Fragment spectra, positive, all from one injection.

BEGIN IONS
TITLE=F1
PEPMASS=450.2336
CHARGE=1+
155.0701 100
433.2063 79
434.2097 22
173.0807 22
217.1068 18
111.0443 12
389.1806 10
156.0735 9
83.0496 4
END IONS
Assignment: Losses from the precursor: NH3 to 433.2063. Main product ions: 433.2063 C20H33O10+, 217.1068 C10H17O5+, 173.0807 C8H13O4+. [M+NH4]+ of C20H32O10, probably 1,4,7,14,17,20-hexaoxacyclohexacosane-8,13,21,26-tetrone, O=C1CCCCC(=O)OCCOCCOC(=O)CCCCC(=O)OCCOCCO1. Class: Carboxylic acids and derivatives. RT = 670 s.
Candidates for C20H32O10 [M+NH4]+, with the chance of each: 1,4,7,14,17,20-hexaoxacyclohexacosane-8,13,21,26-tetrone, O=C1CCCCC(=O)OCCOCCOC(=O)CCCCC(=O)OCCOCCO1, p=0.74 | something else, p=0.26

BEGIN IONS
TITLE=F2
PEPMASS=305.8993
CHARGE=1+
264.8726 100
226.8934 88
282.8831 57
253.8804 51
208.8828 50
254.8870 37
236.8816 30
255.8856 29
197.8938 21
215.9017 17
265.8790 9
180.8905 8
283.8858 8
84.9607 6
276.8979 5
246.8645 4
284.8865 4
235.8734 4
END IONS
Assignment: Likely inorganic or metal-containing ion. RT = 670 s

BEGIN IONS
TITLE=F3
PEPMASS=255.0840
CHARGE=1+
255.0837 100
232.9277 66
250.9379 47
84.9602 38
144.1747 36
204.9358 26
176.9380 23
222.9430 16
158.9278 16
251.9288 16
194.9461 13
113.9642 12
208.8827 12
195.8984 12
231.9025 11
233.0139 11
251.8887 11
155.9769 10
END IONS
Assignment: Likely inorganic or metal-containing ion. RT = 670 s

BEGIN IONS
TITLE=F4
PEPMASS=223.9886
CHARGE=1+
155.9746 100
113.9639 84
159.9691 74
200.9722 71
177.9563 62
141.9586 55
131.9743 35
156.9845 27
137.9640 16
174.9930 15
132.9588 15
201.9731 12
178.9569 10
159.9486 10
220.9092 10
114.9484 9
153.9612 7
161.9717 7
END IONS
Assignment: Likely inorganic or metal-containing ion. RT = 671 s

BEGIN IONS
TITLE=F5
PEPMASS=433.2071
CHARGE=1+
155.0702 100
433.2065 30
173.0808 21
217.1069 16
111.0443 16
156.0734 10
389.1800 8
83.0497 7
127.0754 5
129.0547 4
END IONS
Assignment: Assigned ions: 217.1069 C10H17O5+, 173.0808 C8H13O4+, 111.0443 C6H7O2+. [M+H]+ of C20H32O10; best candidate, uncertain: 1,4,7,14,17,20-hexaoxacyclohexacosane-8,13,21,26-tetrone, O=C1CCCCC(=O)OCCOCCOC(=O)CCCCC(=O)OCCOCCO1. Class: Carboxylic acids and derivatives. RT = 671 s.
Candidates for C20H32O10 [M+H]+, with the chance of each: 1,4,7,14,17,20-hexaoxacyclohexacosane-8,13,21,26-tetrone, O=C1CCCCC(=O)OCCOCCOC(=O)CCCCC(=O)OCCOCCO1, p=0.67 | something else, p=0.33

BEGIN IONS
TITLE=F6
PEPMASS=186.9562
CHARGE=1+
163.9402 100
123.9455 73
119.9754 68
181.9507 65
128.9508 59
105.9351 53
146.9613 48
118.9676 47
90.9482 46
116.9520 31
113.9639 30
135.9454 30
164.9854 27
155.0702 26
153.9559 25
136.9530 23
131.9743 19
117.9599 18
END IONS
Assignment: Likely inorganic or metal-containing ion. RT = 672 s

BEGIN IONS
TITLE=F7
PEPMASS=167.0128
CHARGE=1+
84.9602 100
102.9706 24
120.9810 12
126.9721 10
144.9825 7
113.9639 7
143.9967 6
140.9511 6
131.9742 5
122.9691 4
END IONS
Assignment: Likely inorganic or metal-containing ion. RT = 672 s

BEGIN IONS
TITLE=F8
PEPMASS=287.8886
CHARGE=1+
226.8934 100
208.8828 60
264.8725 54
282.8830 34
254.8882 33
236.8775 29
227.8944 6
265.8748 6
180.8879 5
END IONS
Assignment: Likely inorganic or metal-containing ion. RT = 673 s

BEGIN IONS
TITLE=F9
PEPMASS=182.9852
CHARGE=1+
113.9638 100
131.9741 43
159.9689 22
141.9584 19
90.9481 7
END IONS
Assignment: Likely inorganic or metal-containing ion. RT = 673 s

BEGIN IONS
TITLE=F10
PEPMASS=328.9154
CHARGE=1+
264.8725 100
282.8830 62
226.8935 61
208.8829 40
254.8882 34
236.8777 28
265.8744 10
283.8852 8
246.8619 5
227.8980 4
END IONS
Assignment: Likely inorganic or metal-containing ion. RT = 673 s

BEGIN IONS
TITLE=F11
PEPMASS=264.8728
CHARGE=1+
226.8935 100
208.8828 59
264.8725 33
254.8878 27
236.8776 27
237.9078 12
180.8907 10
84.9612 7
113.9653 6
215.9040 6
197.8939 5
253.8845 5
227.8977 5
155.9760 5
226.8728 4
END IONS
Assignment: Likely inorganic or metal-containing ion. RT = 674 s

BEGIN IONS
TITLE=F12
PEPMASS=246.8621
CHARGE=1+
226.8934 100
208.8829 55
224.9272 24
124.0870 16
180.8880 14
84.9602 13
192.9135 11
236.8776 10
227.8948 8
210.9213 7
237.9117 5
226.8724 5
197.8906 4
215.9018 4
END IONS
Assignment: Likely inorganic or metal-containing ion. RT = 674 s

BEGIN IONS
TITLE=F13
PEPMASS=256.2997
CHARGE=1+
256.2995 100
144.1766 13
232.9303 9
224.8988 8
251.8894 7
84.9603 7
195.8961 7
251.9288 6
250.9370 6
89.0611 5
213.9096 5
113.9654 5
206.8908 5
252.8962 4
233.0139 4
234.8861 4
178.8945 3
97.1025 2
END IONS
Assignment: Ion formula probably C17H38N+. RT = 674 s

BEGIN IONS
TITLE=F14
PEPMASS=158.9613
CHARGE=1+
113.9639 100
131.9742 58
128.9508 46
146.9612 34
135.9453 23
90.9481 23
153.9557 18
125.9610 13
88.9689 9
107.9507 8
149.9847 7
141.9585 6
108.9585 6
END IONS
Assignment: Likely inorganic or metal-containing ion. RT = 675 s

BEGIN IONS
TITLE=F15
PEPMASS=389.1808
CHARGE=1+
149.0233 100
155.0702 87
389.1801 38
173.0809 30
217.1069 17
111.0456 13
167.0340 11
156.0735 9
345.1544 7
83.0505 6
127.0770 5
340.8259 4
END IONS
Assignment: [M+H]+ of C18H28O9; best candidate, uncertain: 1,4,7,14,17-pentaoxacyclotricosane-8,13,18,23-tetrone, O=C1CCCCC(=O)OCCOC(=O)CCCCC(=O)OCCOCCO1. RT = 675 s.
Candidates for C18H28O9 [M+H]+, with the chance of each: 1,4,7,14,17-pentaoxacyclotricosane-8,13,18,23-tetrone, O=C1CCCCC(=O)OCCOC(=O)CCCCC(=O)OCCOCCO1, p=0.65 | something else, p=0.35

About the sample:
Organism: Homo sapiens
Instrument: Q Exactive
Study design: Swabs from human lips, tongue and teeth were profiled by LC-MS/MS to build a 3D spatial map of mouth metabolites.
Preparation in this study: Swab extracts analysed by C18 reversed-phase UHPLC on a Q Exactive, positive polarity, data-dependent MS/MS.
Method: C18 RP-UHPLC, Q Exactive, positive mode
Material: mouth swab
Study: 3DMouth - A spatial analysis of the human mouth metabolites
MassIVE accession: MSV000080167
